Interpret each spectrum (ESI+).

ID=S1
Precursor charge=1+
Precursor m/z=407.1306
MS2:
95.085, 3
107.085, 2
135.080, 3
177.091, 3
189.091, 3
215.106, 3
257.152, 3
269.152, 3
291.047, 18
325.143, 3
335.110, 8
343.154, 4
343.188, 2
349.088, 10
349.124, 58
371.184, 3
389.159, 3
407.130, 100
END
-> Tentative composition C18H24NaO9+. (p = 0.56). Observed at 10.3 min.
Assigned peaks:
- m/z 95.085 C7H11+
- m/z 107.085 C8H11+
- m/z 135.080 C9H11O+
- m/z 177.091 C11H13O2+
- m/z 189.091 C12H13O2+
- m/z 215.106 C14H15O2+ (C4H9NaO7 lost)
- m/z 291.047 C12H12NaO7+ (C6H12O2 lost)
- m/z 335.110 C15H20NaO7+ (C3H4O2 lost)
- m/z 349.088 C15H18NaO8+ (C3H6O lost)
- m/z 349.124 C16H22NaO7+ (C2H2O2 lost)
- m/z 407.130 C18H24NaO9+ precursor

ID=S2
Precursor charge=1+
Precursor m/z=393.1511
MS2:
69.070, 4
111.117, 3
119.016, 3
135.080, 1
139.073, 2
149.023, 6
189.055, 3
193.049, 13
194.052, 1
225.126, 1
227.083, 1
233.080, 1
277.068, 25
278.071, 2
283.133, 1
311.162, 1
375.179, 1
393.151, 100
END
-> Tentative composition C18H26NaO8+. (p = 0.51). Observed at 10.2 min.
Assigned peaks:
- m/z 69.070 C5H9+
- m/z 111.117 C8H15+
- m/z 135.080 C9H11O+
- m/z 139.073 C6H12NaO2+
- m/z 149.023 C8H5O3+
- m/z 189.055 C11H9O3+
- m/z 193.049 C10H9O4+
- m/z 225.126 C16H17O+ (C2H9NaO7 lost)
- m/z 233.080 C13H13O4+ (C5H13NaO4 lost)
- m/z 277.068 C12H14NaO6+ (C6H12O2 lost)
- m/z 393.151 C18H26NaO8+ precursor

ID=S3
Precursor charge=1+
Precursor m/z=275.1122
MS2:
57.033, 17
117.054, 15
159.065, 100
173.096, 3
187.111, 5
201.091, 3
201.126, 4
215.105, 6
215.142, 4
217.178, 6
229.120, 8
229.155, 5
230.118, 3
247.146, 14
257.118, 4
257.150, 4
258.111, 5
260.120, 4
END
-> Tentative composition C12H19O7+. (p = 0.57). Observed at 9.8 min.
Ranked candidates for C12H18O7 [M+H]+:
- 2,3-diacetyloxypropyl 4-oxopentanoate, CC(=O)CCC(=O)OCC(COC(C)=O)OC(C)=O 0.09
- CC(=O)CCC(=O)OC(COC(C)=O)COC(C)=O (in silico) 0.08
- not listed 0.83
Assigned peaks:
- m/z 57.033 C3H5O+
- m/z 117.054 C5H9O3+ (C7H10O4 lost)
- m/z 159.065 C7H11O4+ (C5H8O3 lost)

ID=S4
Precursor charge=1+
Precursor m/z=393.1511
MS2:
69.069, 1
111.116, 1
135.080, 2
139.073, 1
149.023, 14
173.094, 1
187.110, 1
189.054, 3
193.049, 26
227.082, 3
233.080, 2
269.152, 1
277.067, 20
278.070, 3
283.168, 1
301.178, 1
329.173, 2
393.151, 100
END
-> Tentative composition C18H26NaO8+. (p = 0.51). Observed at 10.2 min.
Assigned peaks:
- m/z 69.069 C5H9+
- m/z 111.116 C8H15+
- m/z 135.080 C9H11O+
- m/z 139.073 C6H12NaO2+
- m/z 149.023 C8H5O3+
- m/z 189.054 C11H9O3+
- m/z 193.049 C10H9O4+
- m/z 233.080 C13H13O4+ (C5H13NaO4 lost)
- m/z 277.067 C12H14NaO6+ (C6H12O2 lost)
- m/z 393.151 C18H26NaO8+ precursor

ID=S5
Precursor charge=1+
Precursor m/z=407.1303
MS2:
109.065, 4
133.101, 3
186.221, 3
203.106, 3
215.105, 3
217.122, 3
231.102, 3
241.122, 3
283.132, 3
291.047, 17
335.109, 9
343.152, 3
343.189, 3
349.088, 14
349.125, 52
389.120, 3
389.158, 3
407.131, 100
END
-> Tentative composition C18H24NaO9+. (p = 0.56). Observed at 10.3 min.
Assigned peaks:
- m/z 109.065 C7H9O+
- m/z 133.101 C10H13+
- m/z 203.106 C13H15O2+
- m/z 215.105 C14H15O2+ (C4H9NaO7 lost)
- m/z 217.122 C14H17O2+ (C4H7NaO7 lost)
- m/z 231.102 C14H15O3+ (C4H9NaO6 lost)
- m/z 241.122 C16H17O2+ (C2H7NaO7 lost)
- m/z 291.047 C12H12NaO7+ (C6H12O2 lost)
- m/z 335.109 C15H20NaO7+ (C3H4O2 lost)
- m/z 349.088 C15H18NaO8+ (C3H6O lost)
- m/z 349.125 C16H22NaO7+ (C2H2O2 lost)
- m/z 389.120 C18H22NaO8+ (H2O lost)
- m/z 407.131 C18H24NaO9+ precursor

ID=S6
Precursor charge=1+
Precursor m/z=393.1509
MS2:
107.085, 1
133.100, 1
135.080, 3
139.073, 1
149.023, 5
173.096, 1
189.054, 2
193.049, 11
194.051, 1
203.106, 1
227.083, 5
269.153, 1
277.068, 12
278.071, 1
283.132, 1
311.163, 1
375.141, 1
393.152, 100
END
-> Tentative composition C18H26NaO8+. (p = 0.51). Observed at 10.0 min.
Assigned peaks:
- m/z 107.085 C8H11+
- m/z 133.100 C10H13+
- m/z 135.080 C9H11O+
- m/z 139.073 C6H12NaO2+
- m/z 149.023 C8H5O3+
- m/z 173.096 C12H13O+
- m/z 189.054 C11H9O3+
- m/z 193.049 C10H9O4+
- m/z 203.106 C13H15O2+ (C5H11NaO6 lost)
- m/z 277.068 C12H14NaO6+ (C6H12O2 lost)
- m/z 375.141 C18H24NaO7+ (H2O lost)
- m/z 393.152 C18H26NaO8+ precursor

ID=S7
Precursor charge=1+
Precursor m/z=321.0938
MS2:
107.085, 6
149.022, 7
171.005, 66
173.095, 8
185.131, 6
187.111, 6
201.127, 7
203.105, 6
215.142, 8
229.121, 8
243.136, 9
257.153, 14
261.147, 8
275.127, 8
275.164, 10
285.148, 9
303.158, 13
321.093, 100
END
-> Tentative composition C14H18NaO7+. This ion alone may not settle the call. Observed at 9.8 min.

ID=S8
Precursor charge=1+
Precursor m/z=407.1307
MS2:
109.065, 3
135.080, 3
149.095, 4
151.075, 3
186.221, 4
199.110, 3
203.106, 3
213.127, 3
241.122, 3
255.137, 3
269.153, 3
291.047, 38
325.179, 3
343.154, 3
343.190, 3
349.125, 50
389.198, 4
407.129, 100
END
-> Tentative composition C18H24NaO9+. This scan alone may not settle the call. (p = 0.72). Observed at 10.5 min.
Assigned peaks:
- m/z 109.065 C7H9O+
- m/z 135.080 C9H11O+
- m/z 149.095 C10H13O+
- m/z 151.075 C9H11O2+
- m/z 203.106 C13H15O2+
- m/z 213.127 C15H17O+ (C3H7NaO8 lost)
- m/z 241.122 C16H17O2+ (C2H7NaO7 lost)
- m/z 255.137 C17H19O2+ (CH5NaO7 lost)
- m/z 291.047 C12H12NaO7+ (C6H12O2 lost)
- m/z 349.125 C16H22NaO7+ (C2H2O2 lost)
- m/z 407.129 C18H24NaO9+ precursor

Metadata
Source given for the study: environmental samples
MS platform: Q Exactive
Preparation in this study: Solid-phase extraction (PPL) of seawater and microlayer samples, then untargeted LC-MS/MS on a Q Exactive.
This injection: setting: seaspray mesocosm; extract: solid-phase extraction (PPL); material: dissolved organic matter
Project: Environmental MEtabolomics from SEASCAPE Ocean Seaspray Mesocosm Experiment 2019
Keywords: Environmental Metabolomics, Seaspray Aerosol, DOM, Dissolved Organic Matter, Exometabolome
